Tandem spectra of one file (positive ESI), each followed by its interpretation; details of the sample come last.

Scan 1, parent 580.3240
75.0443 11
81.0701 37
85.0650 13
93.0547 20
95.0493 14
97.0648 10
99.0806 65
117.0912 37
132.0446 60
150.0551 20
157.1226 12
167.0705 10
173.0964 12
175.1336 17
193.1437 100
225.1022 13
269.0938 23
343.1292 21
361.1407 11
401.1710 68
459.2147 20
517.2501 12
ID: Fragments with one fitting formula: 167.0705 C9H11O3+, 157.1226 C9H17O2+, 117.0912 C6H13O2+, 99.0806 C6H11O+, 97.0648 C6H9O+, 95.0493 C6H7O+, 93.0547 C3H9O3+, 85.0650 C5H9O+, 81.0701 C6H9+, 75.0443 C3H7O2+. RT = 7.2 min

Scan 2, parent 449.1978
106.0653 100 C7H8N+
132.0446 20 C8H6NO+
225.1026 16 C14H13N2O+
356.1402 9 C22H18N3O2+ (C6H7N lost)
449.1987 14 C28H25N4O2+ precursor
ID: Tentative composition C28H25N4O2+. Estimated probability 0.80. RT = 8.5 min.
Structure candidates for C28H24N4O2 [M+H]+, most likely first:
Nc1ccc(Cc2ccc(NC(=O)Nc3ccc(Cc4ccc(N=C=O)cc4)cc3)cc2)cc1: 0.12
O=C1Nc2ccc(cc2)Cc2ccc(cc2)NC(=O)Nc2ccc(cc2)Cc2ccc(cc2)N1 (in silico): 0.04
something else: 0.84

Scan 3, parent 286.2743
86.0588 18
100.0743 8
268.2639 100 C17H34NO+ (H2O lost)
286.2748 35 C17H36NO2+ precursor
ID: Likely formula C17H35NO2 ([M+H]+, ion C17H36NO2+). A better scan would help confirm this. Estimated probability 0.79. RT = 8.8 min

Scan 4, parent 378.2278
145.1011 22 C11H13+
171.1168 21 C13H15+
255.1387 35
255.1742 21 C18H23O+
269.1527 25
283.1336 34 C18H19O3+ (C3H13NO2 lost)
283.1696 58 C19H23O2+ (C2H9NO3 lost)
297.1852 33 C20H25O2+ (CH7NO3 lost)
301.1436 41 C18H21O4+ (C3H11NO lost)
301.1797 25 C19H25O3+ (C2H7NO2 lost)
311.1646 51 C20H23O3+ (CH9NO2 lost)
315.1584 38
315.1955 48 C20H27O3+ (CH5NO2 lost)
329.1385 31
329.1750 98 C20H25O4+ (CH7NO lost)
333.1698 20 C19H25O5+ (C2H7N lost)
343.1534 42
343.1913 69 C21H27O4+ (H2O + NH3 lost)
346.1284 22
361.1638 58
361.2018 100 C21H29O5+ (NH3 lost)
378.2310 22 C21H32NO5+ precursor
ID: Likely formula C21H28O5 ([M+NH4]+, ion C21H32NO5+). Estimated probability 0.89. RT = 9.0 min

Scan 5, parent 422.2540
93.0700 36 C7H9+
107.0859 44 C8H11+
139.0753 37 C8H11O2+
161.0962 83 C11H13O+
175.0757 43 C11H11O2+
183.1166 42 C14H15+
221.1166 52 C13H17O3+
267.1746 55
285.1855 83 C19H25O2+
295.1696 48 C20H23O2+
313.1802 62 C20H25O3+
327.1593 49 C20H23O4+ (C3H13NO2 lost)
327.1960 90 C21H27O3+ (C2H9NO3 lost)
345.1727 55
345.2049 57
355.1914 75 C22H27O4+ (CH9NO2 lost)
359.1850 46 C21H27O5+ (C2H9NO lost)
373.1611 54
373.2048 70
387.2203 100
405.1825 47
405.2365 48
ID: Likely formula C23H32O6 ([M+NH4]+, ion C23H36NO6+). Estimated probability 0.96. RT = 9.4 min

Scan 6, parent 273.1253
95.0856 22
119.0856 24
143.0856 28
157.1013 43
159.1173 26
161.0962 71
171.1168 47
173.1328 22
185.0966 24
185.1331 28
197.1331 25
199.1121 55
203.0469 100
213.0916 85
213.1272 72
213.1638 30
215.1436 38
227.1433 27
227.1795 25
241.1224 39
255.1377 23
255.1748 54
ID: Fragments with one fitting formula: 173.1328 C13H17+, 171.1168 C13H15+, 159.1173 C12H15+, 157.1013 C12H13+, 143.0856 C11H11+, 119.0856 C9H11+, 95.0856 C7H11+. RT = 9.8 min

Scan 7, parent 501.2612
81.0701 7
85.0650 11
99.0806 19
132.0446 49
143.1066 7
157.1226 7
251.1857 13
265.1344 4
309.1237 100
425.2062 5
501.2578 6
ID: Fragments with one fitting formula: 157.1226 C9H17O2+, 143.1066 C8H15O2+, 99.0806 C6H11O+, 85.0650 C5H9O+, 81.0701 C6H9+. RT = 9.8 min

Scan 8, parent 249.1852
81.0701 14 C6H9+
95.0857 12 C7H11+
107.0856 13 C8H11+
109.0649 13 C7H9O+
119.0856 19 C9H11+
121.1010 14 C9H13+
123.1169 12 C9H15+
133.1010 15 C10H13+
147.0805 17 C10H11O+
147.1169 20 C11H15+
157.1013 13
161.0957 23 C11H13O+ (C5H12O lost)
161.1331 12 C12H17+ (C4H8O2 lost)
171.1167 16 C13H15+ (C3H10O2 lost)
175.1118 26 C12H15O+ (C4H10O lost)
189.1277 33 C13H17O+ (C3H8O lost)
189.1637 15 C14H21+ (C2H4O2 lost)
213.1645 14 C16H21+ (2 H2O lost)
217.1225 36
231.1386 16
231.1741 23 C16H23O+ (H2O lost)
249.1848 100 C16H25O2+ precursor
ID: Ion formula C16H25O2+; adduct and structure open. Estimated probability 1.00. RT = 9.8 min

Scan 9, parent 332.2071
83.0858 5 C6H11+
91.0544 9 C7H7+
107.0856 5 C8H11+
111.0806 6 C7H11O+
119.0857 100 C9H11+
149.0599 5 C9H9O2+
171.1019 25 C9H15O3+
185.1175 97 C10H17O3+
212.2375 16
269.1729 5
276.1594 5
287.1855 6 C15H27O5+ (CH3NO lost)
ID: Tentative composition C16H30NO6+. Estimated probability 0.54. RT = 10.0 min

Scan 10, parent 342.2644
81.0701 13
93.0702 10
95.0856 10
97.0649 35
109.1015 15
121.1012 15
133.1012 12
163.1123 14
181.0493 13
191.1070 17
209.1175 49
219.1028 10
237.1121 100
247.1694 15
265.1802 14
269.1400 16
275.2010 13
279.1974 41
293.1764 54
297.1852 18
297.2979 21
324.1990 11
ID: Ion formula C19H36NO4+; adduct and structure open. A better scan would help confirm this. Much of the strong signal is not assigned to this ion. RT = 10.1 min

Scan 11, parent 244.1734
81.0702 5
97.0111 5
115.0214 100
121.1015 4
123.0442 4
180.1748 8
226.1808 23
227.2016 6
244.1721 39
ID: Ranked ion formulas (unconfirmed): C13H26NOS+ 0.56. If right, neutral C13H25NOS, [M+H]+. If C13H26NOS+: fragments: 180.1748 C12H22N+, 121.1015 C9H13+, 115.0214 C5H7OS+, 97.0111 C5H5S+, 81.0702 C6H9+. RT = 10.1 min

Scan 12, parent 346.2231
81.0702 6 C6H9+
95.0858 6 C7H11+
107.0856 4 C8H11+
109.1013 6 C8H13+
113.0599 100 C6H9O2+
121.1015 5 C9H13+
135.1167 5 C10H15+
141.0912 39 C8H13O2+
201.1642 13 C15H21+
219.1748 16 C15H23O+
251.2012 16 C16H27O2+ (CH5NO4 lost)
279.2329 4
ID: Tentative composition C17H32NO6+. Estimated probability 0.75. RT = 10.2 min

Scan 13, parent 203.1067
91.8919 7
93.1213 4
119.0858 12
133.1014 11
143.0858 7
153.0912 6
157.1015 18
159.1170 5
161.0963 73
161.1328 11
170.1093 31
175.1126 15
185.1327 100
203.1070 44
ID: Ion formula C13H15O2+; adduct and structure open. RT = 10.3 min

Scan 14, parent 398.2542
81.0701 19 C6H9+
93.0700 13 C7H9+
95.0858 15 C7H11+
97.0649 20 C6H9O+
97.1012 24 C7H13+
107.0852 12 C8H11+
109.1014 13 C8H13+
111.1169 39 C8H15+
117.0548 41 C5H9O3+
119.0855 12 C9H11+
121.1010 30 C9H13+
123.0803 11 C8H11O+
123.1168 14 C9H15+
135.1167 11 C10H15+
139.1119 82 C9H15O+
147.1169 11 C11H15+
171.1382 100 C10H19O2+
211.0970 17 C11H15O4+
349.2026 30
354.2063 22
357.1471 69
380.3153 11
ID: Tentative composition C21H36NO6+. Estimated probability 0.57. RT = 10.3 min

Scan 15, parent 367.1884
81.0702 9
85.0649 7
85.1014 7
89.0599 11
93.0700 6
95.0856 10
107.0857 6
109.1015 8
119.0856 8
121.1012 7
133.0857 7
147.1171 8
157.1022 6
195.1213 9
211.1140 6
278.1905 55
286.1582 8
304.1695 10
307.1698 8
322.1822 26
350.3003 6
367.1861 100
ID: Fragments with one fitting formula: 147.1171 C11H15+, 133.0857 C6H13O3+, 121.1012 C9H13+, 119.0856 C9H11+, 109.1015 C8H13+, 107.0857 C8H11+, 95.0856 C7H11+, 93.0700 C7H9+, 89.0599 C4H9O2+, 85.1014 C6H13+, 85.0649 C5H9O+, 81.0702 C6H9+. Possible markers: 89.0599 (polyethylene glycol unit). RT = 10.4 min

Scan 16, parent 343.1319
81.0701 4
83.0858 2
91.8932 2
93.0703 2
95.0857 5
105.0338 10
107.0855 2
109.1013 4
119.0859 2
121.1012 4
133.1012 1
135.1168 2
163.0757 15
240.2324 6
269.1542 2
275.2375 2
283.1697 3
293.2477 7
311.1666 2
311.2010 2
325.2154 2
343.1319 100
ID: Fragments with one fitting formula: 135.1168 C10H15+, 133.1012 C10H13+, 121.1012 C9H13+, 119.0859 C9H11+, 109.1013 C8H13+, 107.0855 C8H11+, 95.0857 C7H11+, 93.0703 C7H9+, 83.0858 C6H11+, 81.0701 C6H9+. RT = 10.5 min

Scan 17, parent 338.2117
89.0600 5
95.0854 6 C7H11+
159.0807 50 C11H11O+
201.0912 100 C13H13O2+
233.1167 9
246.1272 5
289.1802 79
292.2069 9 C21H26N+ (CH2O2 lost)
294.2221 62 C21H28N+ (CO2 lost)
302.1916 5 C22H24N+ (2 H2O lost)
314.8924 8
314.9233 5
320.2005 34 C22H26NO+ (H2O lost)
338.2115 79 C22H28NO2+ precursor
ID: Ion formula C22H28NO2+; adduct and structure open. A better scan would help confirm this. Estimated probability 0.98. RT = 10.6 min

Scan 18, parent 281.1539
81.0702 15 C6H9+
83.0856 9 C6H11+
93.0700 9 C7H9+
95.0857 15 C7H11+
107.0854 15 C8H11+
109.1013 15 C8H13+
113.0711 13
119.0859 11 C9H11+
121.1013 9 C9H13+
133.1015 15 C10H13+
147.1164 10 C11H15+
154.1230 9
169.1342 12
183.1492 47
189.1641 12
222.1042 16 C16H14O+•
231.1748 10
238.2535 24
249.1274 57 C18H17O+ (CH4O lost)
249.1845 20
250.1357 15 C18H18O+•
281.1541 100 C19H21O2+ precursor
ID: Tentative composition C19H21O2+. Estimated probability 0.67. RT = 10.6 min

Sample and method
Source given for the study: Ocean Environmental Samples
MS platform: Q Exactive
Method: Q Exactive LC-MS
Study: 220420 PlumesBlooms EnvMetabOrbi
MassIVE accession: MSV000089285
